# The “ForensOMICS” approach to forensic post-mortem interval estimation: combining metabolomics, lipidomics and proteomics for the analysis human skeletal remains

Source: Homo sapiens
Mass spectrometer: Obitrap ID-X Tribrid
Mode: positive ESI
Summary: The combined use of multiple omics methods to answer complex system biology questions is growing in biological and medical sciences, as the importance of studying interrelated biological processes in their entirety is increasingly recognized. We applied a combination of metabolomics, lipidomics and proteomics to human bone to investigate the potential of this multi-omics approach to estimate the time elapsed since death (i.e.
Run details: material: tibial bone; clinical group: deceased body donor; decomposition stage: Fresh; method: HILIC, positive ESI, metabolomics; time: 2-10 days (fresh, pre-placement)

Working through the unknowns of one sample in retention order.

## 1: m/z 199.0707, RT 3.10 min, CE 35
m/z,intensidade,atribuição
55.0539,18,C4H7+
68.0490,28,C4H6N+
69.0695,13,C5H9+
69.8959,9,
70.0649,14,C4H8N+
72.0440,9,C3H6NO+
72.0806,8,
74.0960,100,
79.9970,7,
83.0850,15,C6H11+
86.0596,30,C4H8NO+
86.0959,39,
96.0437,7,C5H6NO+
96.0802,7,C6H10N+
100.0752,34,C5H10NO+ (C3HNO3 lost)
112.0751,18,C6H10NO+ (C2HNO3 lost)
114.0544,87,C5H8NO2+ (C3H3NO2 lost)
127.8360,7,
139.1113,8,
142.0491,20,C6H8NO3+ (C2H3NO lost)
163.8817,7,
181.0964,10,
Assignment: Composition C8H11N2O4+; not identified further. A better scan would help confirm this. (p = 0.97) The spectrum may be mixed.

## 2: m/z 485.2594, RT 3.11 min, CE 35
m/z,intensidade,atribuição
84.0439,24,C4H6NO+
86.0959,38,C5H12N+
132.1012,39,C6H14NO2+
197.1277,48,C10H17N2O2+
225.1226,6,C11H17N2O3+
243.1330,100,C11H19N2O4+
Assignment: Tentative composition C22H37N4O8+. Likely class: Carboxylic acids and derivatives. (p = 0.90)

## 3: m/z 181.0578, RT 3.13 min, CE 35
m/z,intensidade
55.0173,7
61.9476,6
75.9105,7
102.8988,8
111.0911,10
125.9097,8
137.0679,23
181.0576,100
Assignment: Composition C6H10N2NaO3+; not identified further. This ion alone may not settle the call.

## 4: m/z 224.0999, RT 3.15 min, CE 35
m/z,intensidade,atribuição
55.0289,6,C2H3N2+
68.0492,7,C4H6N+
70.0648,52,C4H8N+
125.0704,7,C6H9N2O+ (C2H6NNaO2 lost)
167.0813,7,C8H11N2O2+ (H4NNaO lost)
224.1000,100,C8H15N3NaO3+ (precursor)
Assignment: Tentative composition C8H15N3NaO3+. This ion alone may not settle the call. (p = 0.88)

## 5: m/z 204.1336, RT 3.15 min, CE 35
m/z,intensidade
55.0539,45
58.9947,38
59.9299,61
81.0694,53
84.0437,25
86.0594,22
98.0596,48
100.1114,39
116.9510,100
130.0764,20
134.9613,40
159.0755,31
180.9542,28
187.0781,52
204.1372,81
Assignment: Neutral losses: C2H7N to 159.0755.

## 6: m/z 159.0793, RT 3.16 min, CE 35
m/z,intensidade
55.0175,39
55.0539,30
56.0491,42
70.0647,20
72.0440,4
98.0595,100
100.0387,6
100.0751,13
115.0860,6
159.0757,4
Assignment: No annotation. The spectrum may be mixed.

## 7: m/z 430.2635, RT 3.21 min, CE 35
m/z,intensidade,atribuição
70.0648,26,
72.0803,37,
75.0364,25,
84.0664,24,
86.0959,100,
89.0590,51,C4H9O2+
103.0385,37,C4H7O3+
109.0465,25,
126.9986,24,
133.0856,28,C6H13O3+
152.9560,25,
268.1648,49,C15H24O4+•
296.1600,30,C16H24O5+•
398.0708,24,
Assignment: Composition C18H40NO10+; not identified further. A better scan would help confirm this. (p = 0.95)

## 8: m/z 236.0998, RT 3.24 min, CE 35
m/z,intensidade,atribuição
58.0412,1,
64.0090,1,
91.0536,3,C7H7+
185.0633,1,
236.0996,100,C9H15N3NaO3+ (precursor)
Assignment: Tentative composition C9H15N3NaO3+. A better scan would help confirm this. (p = 0.80)

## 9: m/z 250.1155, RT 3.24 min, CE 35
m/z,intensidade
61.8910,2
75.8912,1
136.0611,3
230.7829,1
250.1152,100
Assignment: Composition C10H17N3NaO3+; not identified further. This ion alone may not settle the call.

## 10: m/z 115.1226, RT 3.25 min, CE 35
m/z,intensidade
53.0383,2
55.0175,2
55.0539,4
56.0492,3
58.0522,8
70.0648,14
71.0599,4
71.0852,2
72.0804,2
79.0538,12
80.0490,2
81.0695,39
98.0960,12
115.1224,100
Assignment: Ion C6H15N2+, likely [M+H]+ of C6H14N2; structure open.

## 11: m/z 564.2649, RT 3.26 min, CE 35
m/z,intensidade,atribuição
86.0959,6,C5H12N+
89.0592,27,C4H9O2+
119.0486,7,C8H7O+
133.0853,16,C6H13O3+
136.0751,100,C8H10NO+
177.1019,4,C10H13N2O+
177.1105,5,C8H17O4+
197.1269,6,C10H17N2O2+
205.0963,5,C11H13N2O2+
223.1069,23,C11H15N2O3+
253.1172,19,C12H17N2O4+
312.1550,8,
429.2119,12,C22H29N4O5+
447.2234,10,
457.2067,12,C23H29N4O6+
547.3300,7,
Assignment: Ion C26H38N5O9+, likely [M+H]+ of C26H37N5O9; structure open. (p = 0.74)

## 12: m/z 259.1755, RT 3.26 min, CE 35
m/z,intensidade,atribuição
70.0648,13,C4H8N+
98.0596,100,C5H8NO+
126.0544,57,C6H8NO2+
169.0965,45,C8H13N2O2+ (C3H10N2O lost)
197.0913,33,
Assignment: Tentative composition C11H23N4O3+. Likely class: Carboxylic acids and derivatives. (p = 0.77)

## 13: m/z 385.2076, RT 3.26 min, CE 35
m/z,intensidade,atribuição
70.0648,26,C4H8N+
72.0804,69,C4H10N+
86.0960,97,C5H12N+
98.0596,44,C5H8NO+
99.8880,8,
126.0543,23,C6H8NO2+
129.1017,100,C6H13N2O+
155.0811,15,C7H11N2O2+
172.8420,9,
179.1335,8,
183.0754,14,C8H11N2O3+
248.7609,9,
268.1647,13,C13H22N3O3+
324.3250,41,
Assignment: Tentative composition C17H29N4O6+. This ion alone may not settle the call. (p = 0.73)

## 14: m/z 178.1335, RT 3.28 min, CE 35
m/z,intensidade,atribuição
61.8942,1,
70.0647,3,C4H8N+
81.0680,1,
82.0646,1,C5H8N+ (C5H8N2 lost)
82.9228,1,
88.0212,2,
91.0538,2,C7H7+ (C3H9N3 lost)
108.0802,2,C7H10N+ (C3H6N2 lost)
109.0390,2,
119.0485,1,
135.0908,2,C8H11N2+ (C2H5N lost)
137.1065,2,C8H13N2+ (C2H3N lost)
139.1857,1,
175.9205,1,
178.1331,100,C10H16N3+ (precursor)
Assignment: Tentative composition C10H16N3+. A better scan would help confirm this. (p = 0.90)

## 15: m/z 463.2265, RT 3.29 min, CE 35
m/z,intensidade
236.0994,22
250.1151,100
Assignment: Candidate ion formulas, none certain: C20H35N2O10+ 0.54.

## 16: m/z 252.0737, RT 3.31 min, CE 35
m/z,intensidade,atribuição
98.0595,31,C5H8NO+
100.0751,100,C5H10NO+
124.8891,25,
203.0707,32,
Assignment: Ion C9H15KN3O3+, likely [M+K]+ of C9H15N3O3; structure open. This ion alone may not settle the call. (p = 0.85)

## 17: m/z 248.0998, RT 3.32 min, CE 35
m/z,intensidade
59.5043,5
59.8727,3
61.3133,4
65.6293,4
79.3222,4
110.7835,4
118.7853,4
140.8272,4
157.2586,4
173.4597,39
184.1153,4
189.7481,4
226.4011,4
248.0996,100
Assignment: Composition C10H15N3NaO3+; not identified further. This ion alone may not settle the call.

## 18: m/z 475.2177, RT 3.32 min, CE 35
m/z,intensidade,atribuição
68.0856,11,
68.9750,8,
84.0442,11,C4H6NO+
86.0959,35,C5H12N+
99.0547,57,C4H7N2O+
107.0486,26,C7H7O+
111.0770,9,
113.1138,9,
130.9153,10,
136.0751,42,C8H10NO+
160.0753,18,C10H10NO+
165.0538,20,C9H9O3+
182.0806,28,C9H12NO3+
183.8330,10,
188.0698,18,C11H10NO2+
197.1277,29,C10H17N2O2+
205.0961,46,C11H13N2O2+
225.1223,18,C11H17N2O3+
251.1016,100,C12H15N2O4+
268.8485,8,
275.3188,10,
466.1624,9,
Assignment: Tentative composition C23H31N4O7+. (p = 0.71)

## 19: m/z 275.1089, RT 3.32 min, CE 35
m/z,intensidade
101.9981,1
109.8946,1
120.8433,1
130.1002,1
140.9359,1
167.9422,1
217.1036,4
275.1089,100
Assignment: Tentative composition C10H20NaO7+. A better scan would help confirm this.

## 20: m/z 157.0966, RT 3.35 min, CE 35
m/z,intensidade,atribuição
53.0263,8,
68.0490,10,C4H6N+ (C3H7NO2 lost)
69.0695,21,C5H9+ (C2H4N2O2 lost)
70.0647,100,C4H8N+ (C3H5NO2 lost)
84.0439,12,C4H6NO+ (C3H7NO lost)
86.0960,60,C5H12N+ (C2HNO2 lost)
87.0993,80,
97.0752,10,C5H9N2+ (C2H4O2 lost)
98.0595,20,C5H8NO+ (C2H5NO lost)
105.8969,9,
112.0751,14,C6H10NO+ (CH3NO lost)
115.0860,85,C5H11N2O+ (C2H2O lost)
129.1206,11,
139.0858,16,C7H11N2O+ (H2O lost)
157.0964,15,C7H13N2O2+ (precursor)
Assignment: Ion C7H13N2O2+, likely [M+H]+ of C7H12N2O2; structure open. (p = 0.82).
Structure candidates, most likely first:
- CC(=O)NC1CCCNC1=O as [M+H]+: 0.17
- 1-acetylpyrrolidine-2-carboxamide, CC(=O)N1CCCC1C(N)=O as [M+H]+: 0.10
- N-Alpha-Acetyl-Ornithine, CC(=O)NC(CCCN)C(=O)O as [M+H-H2O]+: 0.05
- something else: 0.68

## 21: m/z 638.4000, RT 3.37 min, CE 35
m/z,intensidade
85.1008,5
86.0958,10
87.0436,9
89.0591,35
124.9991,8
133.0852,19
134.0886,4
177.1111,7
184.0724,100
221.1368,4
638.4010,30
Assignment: Candidate ion formulas, none certain: C31H61NO10P+ 0.85. Top candidate: [M+H]+ of C31H60NO10P. Under C31H61NO10P+: assigned ions: 221.1368 C10H21O5+, 184.0724 C5H15NO4P+, 177.1111 C8H17O4+, 133.0852 C6H13O3+, 124.9991 C2H6O4P+, 89.0591 C4H9O2+, 87.0436 C4H7O2+, 86.0958 C5H12N+, 85.1008 C6H13+. The spectrum may be mixed.

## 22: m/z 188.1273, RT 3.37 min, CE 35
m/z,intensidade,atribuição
55.0538,10,C4H7+
86.0595,16,C4H8NO+
112.0750,5,C6H10NO+ (C3H8O2 lost)
127.0985,5,
142.1219,100,C8H16NO+ (CH2O2 lost)
188.1272,30,C9H18NO3+ (precursor)
Assignment: [M+H]+ of C9H17NO3; probably 4-methyl-2-(2-oxopropylamino)pentanoic acid, CC(=O)CNC(CC(C)C)C(=O)O or a near isomer. (p = 0.72).
Structure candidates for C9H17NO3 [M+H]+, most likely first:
- 4-methyl-2-(2-oxopropylamino)pentanoic acid, CC(=O)CNC(CC(C)C)C(=O)O: 0.72
- CC(C)CC(NC(C)C=O)C(=O)O: 0.06
- something else: 0.22
